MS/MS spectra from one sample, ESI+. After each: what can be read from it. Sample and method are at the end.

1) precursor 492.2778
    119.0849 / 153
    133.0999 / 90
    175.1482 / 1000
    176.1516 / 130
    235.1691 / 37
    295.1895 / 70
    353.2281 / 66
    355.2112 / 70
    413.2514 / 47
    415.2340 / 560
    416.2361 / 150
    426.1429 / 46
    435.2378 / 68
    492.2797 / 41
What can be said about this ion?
Ion C23H42NO10+, likely [M+NH4]+ of C23H38O10; structure open. Class: Carboxylic acids and derivatives. Confidence 0.85. Retention time: 328 s.
Ranked candidates for C23H38O10 [M+NH4]+: (4,6,7,9-tetraacetyloxy-5-propyldecan-2-yl) acetate, CCCC(C(CC(C)OC(C)=O)OC(C)=O)C(OC(C)=O)C(CC(C)OC(C)=O)OC(C)=O 9%; CCCC(CC(CC(CC(CC(C)OC(C)=O)OC(C)=O)OC(C)=O)OC(C)=O)OC(C)=O (in silico) 5%; none of these 86%
Peaks: 119.0849 = C9H11+; 133.0999 = C10H13+; 175.1482 = C13H19+; 295.1895 = C17H27O4+; 355.2112 = C19H31O6+; 413.2514 = C22H37O7+ loss of CH5NO3; 415.2340 = C21H35O8+ loss of C2H7NO2; 492.2797 = C23H42NO10+ precursor

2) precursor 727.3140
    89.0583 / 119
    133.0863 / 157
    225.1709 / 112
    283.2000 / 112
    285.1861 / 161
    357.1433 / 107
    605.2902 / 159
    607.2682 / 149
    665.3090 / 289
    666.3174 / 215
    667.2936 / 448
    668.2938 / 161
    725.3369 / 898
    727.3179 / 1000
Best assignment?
Neutral losses: C2H4O2 to 667.2936. Fragments with one fitting formula: 133.0863 C6H13O3+. Often a marker: 133.0863 (polyethylene glycol unit); isomers are possible. Retention time: 328 s.

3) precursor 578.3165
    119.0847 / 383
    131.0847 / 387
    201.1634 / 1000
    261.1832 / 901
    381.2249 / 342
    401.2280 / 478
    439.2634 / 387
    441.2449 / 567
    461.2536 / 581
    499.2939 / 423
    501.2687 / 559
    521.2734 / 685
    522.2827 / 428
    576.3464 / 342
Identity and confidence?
Fragments with one fitting formula: 131.0847 C10H11+, 119.0847 C9H11+. Retention time: 330 s.

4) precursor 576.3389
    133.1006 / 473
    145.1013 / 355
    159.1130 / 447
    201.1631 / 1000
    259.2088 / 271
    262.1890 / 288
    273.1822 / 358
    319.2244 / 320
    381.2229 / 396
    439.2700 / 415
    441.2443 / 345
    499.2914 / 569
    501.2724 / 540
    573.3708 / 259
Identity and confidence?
Fragments with one fitting formula: 145.1013 C11H13+, 133.1006 C10H13+. Retention time: 331 s.

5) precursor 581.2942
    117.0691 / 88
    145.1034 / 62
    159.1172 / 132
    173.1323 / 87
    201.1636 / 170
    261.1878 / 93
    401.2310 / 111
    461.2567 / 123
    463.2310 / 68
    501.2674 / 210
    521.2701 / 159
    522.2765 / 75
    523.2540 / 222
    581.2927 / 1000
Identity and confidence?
Ion formula probably C28H46NaO11+. Confidence 0.52. Retention time: 332 s.
Peaks: 117.0691 = C9H9+; 159.1172 = C12H15+; 173.1323 = C13H17+; 201.1636 = C15H21+; 401.2310 = C22H34NaO5+; 521.2701 = C26H42NaO9+ loss of C2H4O2; 581.2927 = C28H46NaO11+ precursor

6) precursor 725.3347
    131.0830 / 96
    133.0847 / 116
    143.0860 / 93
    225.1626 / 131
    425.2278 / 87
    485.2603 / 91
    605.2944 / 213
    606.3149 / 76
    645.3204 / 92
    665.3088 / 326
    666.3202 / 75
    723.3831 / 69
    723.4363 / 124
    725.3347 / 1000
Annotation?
Ion formula probably C34H54NaO15+. A better scan would help confirm this. Confidence 0.75. Retention time: 332 s.
Peaks: 133.0847 = C6H13O3+; 143.0860 = C11H11+; 225.1626 = C17H21+; 425.2278 = C24H34NaO5+; 485.2603 = C21H41O12+; 645.3204 = C33H50NaO11+ loss of CH4O4; 665.3088 = C32H50NaO13+ loss of C2H4O2; 725.3347 = C34H54NaO15+ precursor

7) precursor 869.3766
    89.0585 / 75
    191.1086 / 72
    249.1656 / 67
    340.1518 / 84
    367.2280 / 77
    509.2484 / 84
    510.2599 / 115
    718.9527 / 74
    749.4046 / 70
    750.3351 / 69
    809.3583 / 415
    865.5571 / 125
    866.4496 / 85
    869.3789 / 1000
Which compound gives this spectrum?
Ion formula probably C40H62NaO19+. A better scan would help confirm this. Confidence 0.80. Retention time: 332 s.
Peaks: 89.0585 = C4H9O2+; 340.1518 = C17H24O7+•; 367.2280 = C24H31O3+; 509.2484 = C28H38NaO7+; 869.3789 = C40H62NaO19+ precursor

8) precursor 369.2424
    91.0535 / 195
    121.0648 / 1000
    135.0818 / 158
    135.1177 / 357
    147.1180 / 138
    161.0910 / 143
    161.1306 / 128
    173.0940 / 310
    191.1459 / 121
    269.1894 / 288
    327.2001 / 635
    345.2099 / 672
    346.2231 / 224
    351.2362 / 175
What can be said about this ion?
Ion formula C24H33O3+; adduct and structure open. A better scan would help confirm this. Retention time: 333 s.

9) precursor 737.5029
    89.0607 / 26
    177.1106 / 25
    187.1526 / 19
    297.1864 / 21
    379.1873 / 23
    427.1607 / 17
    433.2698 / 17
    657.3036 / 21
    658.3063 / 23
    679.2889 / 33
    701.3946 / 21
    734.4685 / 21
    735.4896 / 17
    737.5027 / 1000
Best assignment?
Ion formula C36H74NaO13+; adduct and structure open. This ion alone may not settle the call. Retention time: 334 s.

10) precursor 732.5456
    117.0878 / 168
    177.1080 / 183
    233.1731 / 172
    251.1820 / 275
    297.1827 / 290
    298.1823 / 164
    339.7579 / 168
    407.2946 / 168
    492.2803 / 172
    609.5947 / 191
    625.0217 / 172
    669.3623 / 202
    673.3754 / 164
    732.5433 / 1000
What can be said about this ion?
Ion formula probably C36H78NO13+. A better scan would help confirm this. Some main peaks are unassigned, so the spectrum may be mixed. Retention time: 334 s.

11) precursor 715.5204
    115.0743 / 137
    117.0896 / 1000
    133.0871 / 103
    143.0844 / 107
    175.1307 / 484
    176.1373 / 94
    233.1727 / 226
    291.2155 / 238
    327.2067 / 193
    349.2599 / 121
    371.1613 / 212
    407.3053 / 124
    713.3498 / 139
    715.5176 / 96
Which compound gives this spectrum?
Likely PPG (12), CC(O)COC(C)COC(C)COC(C)COC(C)COC(C)COC(C)COC(C)COC(C)COC(C)COC(C)COC(C)CO (C36H74O13, [M+H]+). Class: Organooxygen compounds. A better scan would help confirm this. Confidence 0.75. Retention time: 335 s.
Ranked candidates for C36H74O13 [M+H]+: PPG (12), CC(O)COC(C)COC(C)COC(C)COC(C)COC(C)COC(C)COC(C)COC(C)COC(C)COC(C)COC(C)CO 75%; none of these 25%
Peaks: 115.0743 = C6H11O2+; 117.0896 = C6H13O2+; 143.0844 = C11H11+; 233.1727 = C12H25O4+; 291.2155 = C15H31O5+; 715.5176 = C36H75O13+ precursor

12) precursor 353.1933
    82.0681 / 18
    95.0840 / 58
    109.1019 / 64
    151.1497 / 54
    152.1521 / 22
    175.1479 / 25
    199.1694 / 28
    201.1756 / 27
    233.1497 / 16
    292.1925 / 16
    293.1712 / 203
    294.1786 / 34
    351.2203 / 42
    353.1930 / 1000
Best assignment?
Ion formula probably C17H30NaO6+. A better scan would help confirm this. Confidence 0.85. Retention time: 335 s.
Peaks: 109.1019 = C8H13+; 175.1479 = C13H19+; 199.1694 = C12H23O2+; 233.1497 = C13H22NaO2+; 293.1712 = C15H26NaO4+ loss of C2H4O2; 353.1930 = C17H30NaO6+ precursor

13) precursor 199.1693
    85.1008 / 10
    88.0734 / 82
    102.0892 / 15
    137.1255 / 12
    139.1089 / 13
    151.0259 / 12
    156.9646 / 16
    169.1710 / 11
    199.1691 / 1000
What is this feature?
Ion C12H23O2+, likely [M+H]+ of C12H22O2; structure open. Retention time: 336 s.

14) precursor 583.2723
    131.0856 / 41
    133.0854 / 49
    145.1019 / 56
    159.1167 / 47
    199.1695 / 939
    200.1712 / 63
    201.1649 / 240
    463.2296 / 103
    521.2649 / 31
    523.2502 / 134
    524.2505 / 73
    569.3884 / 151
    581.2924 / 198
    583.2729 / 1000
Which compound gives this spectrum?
Ion formula probably C27H44NaO12+. Confidence 0.58. Retention time: 336 s.
Peaks: 131.0856 = C10H11+; 133.0854 = C6H13O3+; 159.1167 = C12H15+; 199.1695 = C12H23O2+; 523.2502 = C25H40NaO10+ loss of C2H4O2; 583.2729 = C27H44NaO12+ precursor

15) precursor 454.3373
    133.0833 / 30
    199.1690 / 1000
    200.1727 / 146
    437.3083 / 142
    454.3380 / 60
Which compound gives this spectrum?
Likely CCCCCCCCCC(=O)OCCOCCOCCOCCOCCOCCO (C22H44O8, [M+NH4]+). Confidence 0.77. Retention time: 337 s.
Ranked candidates for C22H44O8 [M+NH4]+: CCCCCCCCCC(=O)OCCOCCOCCOCCOCCOCCO 77%; none of these 23%
Peaks: 199.1690 = C12H23O2+ from *CCOC(=O)CCCCCCCCC; 437.3083 = C22H45O8+ loss of NH3; 454.3380 = C22H48NO8+ precursor

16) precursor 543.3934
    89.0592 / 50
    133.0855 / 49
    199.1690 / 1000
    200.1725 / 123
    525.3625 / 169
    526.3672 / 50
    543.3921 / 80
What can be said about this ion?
Ion formula probably C36H51N2O2+. This ion alone may not settle the call. Confidence 0.54. Retention time: 337 s.
Peaks: 199.1690 = C12H23O2+; 543.3921 = C36H51N2O2+ precursor

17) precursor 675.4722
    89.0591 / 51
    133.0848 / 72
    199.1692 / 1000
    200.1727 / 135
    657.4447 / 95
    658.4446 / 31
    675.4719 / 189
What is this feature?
Tentatively CCCCCCCCCC(=O)OCCOCCOCCOCCOCCOCCOCCOCCOCCOCCOCCO (C32H64O13, [M+NH4]+). Class: Fatty Acyls. The selected precursor is its M+1 isotope peak. Confidence 0.65. Retention time: 338 s.

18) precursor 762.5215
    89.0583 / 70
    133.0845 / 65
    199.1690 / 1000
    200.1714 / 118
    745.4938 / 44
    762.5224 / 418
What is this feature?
Likely CCCCCCCCCC(=O)OCCOCCOCCOCCOCCOCCOCCOCCOCCOCCOCCOCCOCCO (C36H72O15, [M+NH4]+). Class: Fatty Acyls. Confidence 0.73. Retention time: 338 s.
Ranked candidates for C36H72O15 [M+NH4]+: CCCCCCCCCC(=O)OCCOCCOCCOCCOCCOCCOCCOCCOCCOCCOCCOCCOCCO 73%; none of these 27%
Peaks: 133.0845 = C6H13O3+ from *CCOCCOCCO; 199.1690 = C12H23O2+ from *CCOC(=O)CCCCCCCCC; 745.4938 = C36H73O15+ loss of NH3; 762.5224 = C36H76NO15+ precursor

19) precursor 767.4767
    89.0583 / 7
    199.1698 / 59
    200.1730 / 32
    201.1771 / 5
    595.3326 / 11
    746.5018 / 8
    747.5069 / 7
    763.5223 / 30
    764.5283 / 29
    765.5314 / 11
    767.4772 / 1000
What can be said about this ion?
Tentatively CCCCCCCCCC(=O)OCCOCCOCCOCCOCCOCCOCCOCCOCCOCCOCCOCCOCCO (C36H72O15, [M+Na]+). Retention time: 339 s.

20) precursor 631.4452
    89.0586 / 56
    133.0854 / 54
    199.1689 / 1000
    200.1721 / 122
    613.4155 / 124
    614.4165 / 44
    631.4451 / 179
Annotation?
Formula candidates: C40H59N2O4+ (score 0.45, explains 66%). Fragments with one fitting formula: 89.0586 C4H9O2+. Retention time: 339 s.

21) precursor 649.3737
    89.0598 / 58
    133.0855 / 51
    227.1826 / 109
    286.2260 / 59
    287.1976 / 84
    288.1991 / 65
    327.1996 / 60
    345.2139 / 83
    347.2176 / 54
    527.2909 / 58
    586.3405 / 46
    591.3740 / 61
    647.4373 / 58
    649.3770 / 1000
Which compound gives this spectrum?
Ion formula probably C30H58NaO13+. A better scan would help confirm this. Retention time: 342 s.

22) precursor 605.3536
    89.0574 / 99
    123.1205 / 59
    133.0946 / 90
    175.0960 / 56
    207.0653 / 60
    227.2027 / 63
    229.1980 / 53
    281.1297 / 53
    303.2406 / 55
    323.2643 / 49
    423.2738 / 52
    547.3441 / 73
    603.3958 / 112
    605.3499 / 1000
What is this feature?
Ion formula probably C28H54NaO12+. A better scan would help confirm this. Retention time: 342 s.

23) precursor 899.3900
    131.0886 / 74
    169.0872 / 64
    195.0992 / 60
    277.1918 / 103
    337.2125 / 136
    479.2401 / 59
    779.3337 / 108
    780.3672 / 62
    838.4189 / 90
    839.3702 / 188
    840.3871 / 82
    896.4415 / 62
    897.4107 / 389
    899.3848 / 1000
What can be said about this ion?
Ion formula probably C41H64NaO20+. A better scan would help confirm this. Retention time: 342 s.

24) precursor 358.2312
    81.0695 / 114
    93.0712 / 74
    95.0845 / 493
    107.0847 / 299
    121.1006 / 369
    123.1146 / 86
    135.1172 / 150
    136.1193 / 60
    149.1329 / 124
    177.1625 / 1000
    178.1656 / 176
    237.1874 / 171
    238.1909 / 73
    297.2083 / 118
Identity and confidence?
Fragments with one fitting formula: 149.1329 C11H17+, 135.1172 C10H15+, 121.1006 C9H13+, 107.0847 C8H11+, 95.0845 C7H11+, 81.0695 C6H9+. Retention time: 343 s.

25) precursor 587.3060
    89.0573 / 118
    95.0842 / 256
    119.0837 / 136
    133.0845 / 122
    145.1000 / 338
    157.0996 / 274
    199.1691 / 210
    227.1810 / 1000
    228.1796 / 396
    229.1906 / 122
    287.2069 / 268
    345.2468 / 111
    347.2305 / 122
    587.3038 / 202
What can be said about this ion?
Ion formula probably C29H47O12+. A better scan would help confirm this. Retention time: 345 s.

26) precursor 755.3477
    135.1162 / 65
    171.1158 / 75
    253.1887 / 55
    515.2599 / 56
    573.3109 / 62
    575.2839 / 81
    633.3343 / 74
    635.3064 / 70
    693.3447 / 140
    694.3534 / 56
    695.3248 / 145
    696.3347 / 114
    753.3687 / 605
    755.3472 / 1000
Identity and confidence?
Ion formula probably C35H56NaO16+. This ion alone may not settle the call. Confidence 0.65. Retention time: 345 s.
Peaks: 135.1162 = C10H15+; 171.1158 = C13H15+; 515.2599 = C27H40NaO8+; 573.3109 = C25H49O14+; 575.2839 = C29H44NaO10+; 633.3343 = C27H53O16+; 635.3064 = C33H47O12+; 693.3447 = C34H54NaO13+ loss of CH2O3; 755.3472 = C35H56NaO16+ precursor

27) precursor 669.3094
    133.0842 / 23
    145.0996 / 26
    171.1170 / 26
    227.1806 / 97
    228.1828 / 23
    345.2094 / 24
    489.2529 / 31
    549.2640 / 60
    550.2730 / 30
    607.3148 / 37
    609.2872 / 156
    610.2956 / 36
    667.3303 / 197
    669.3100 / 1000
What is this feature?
Ion formula probably C31H50NaO14+. Retention time: 346 s.

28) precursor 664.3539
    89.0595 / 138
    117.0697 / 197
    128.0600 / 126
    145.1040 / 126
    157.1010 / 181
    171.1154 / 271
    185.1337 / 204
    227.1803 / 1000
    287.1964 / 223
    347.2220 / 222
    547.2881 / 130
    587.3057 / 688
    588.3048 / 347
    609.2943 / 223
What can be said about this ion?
Ion formula probably C31H54NO14+. This ion alone may not settle the call. Confidence 0.81. Retention time: 346 s.
Peaks: 89.0595 = C4H9O2+; 117.0697 = C9H9+; 157.1010 = C12H13+; 171.1154 = C13H15+; 347.2220 = C21H31O4+; 547.2881 = C30H43O9+; 587.3057 = C29H47O12+ loss of C2H7NO2; 609.2943 = C27H47NO14+•

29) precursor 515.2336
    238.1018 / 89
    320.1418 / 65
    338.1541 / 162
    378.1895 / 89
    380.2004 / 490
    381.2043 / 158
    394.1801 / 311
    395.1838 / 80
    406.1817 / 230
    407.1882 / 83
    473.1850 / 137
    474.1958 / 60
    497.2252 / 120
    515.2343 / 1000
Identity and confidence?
Ion C31H32FN2O4+, likely [M+H]+ of C31H31FN2O4; structure open. A better scan would help confirm this. Confidence 0.77. Retention time: 348 s.
Ranked candidates for C31H31FN2O4 [M+H]+: CC(C)c1c(C(=O)Nc2ccc(O)cc2)c(-c2ccccc2)c(-c2ccc(F)cc2)n1CCCCC(=O)O (in silico) 12%; none of these 88%
Peaks: 238.1018 = C16H13FN+; 406.1817 = C25H25FNO3+; 473.1850 = C28H26FN2O4+ loss of C3H6; 474.1958 = C28H27FN2O4+•; 497.2252 = C31H30FN2O3+ loss of H2O; 515.2343 = C31H32FN2O4+ precursor

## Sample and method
Organism or sample type: Homo sapiens
Acquired on: maXis
Study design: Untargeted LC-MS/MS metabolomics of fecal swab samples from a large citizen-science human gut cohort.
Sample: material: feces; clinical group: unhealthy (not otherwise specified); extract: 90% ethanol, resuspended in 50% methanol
Project: AmericanGut3K dataset
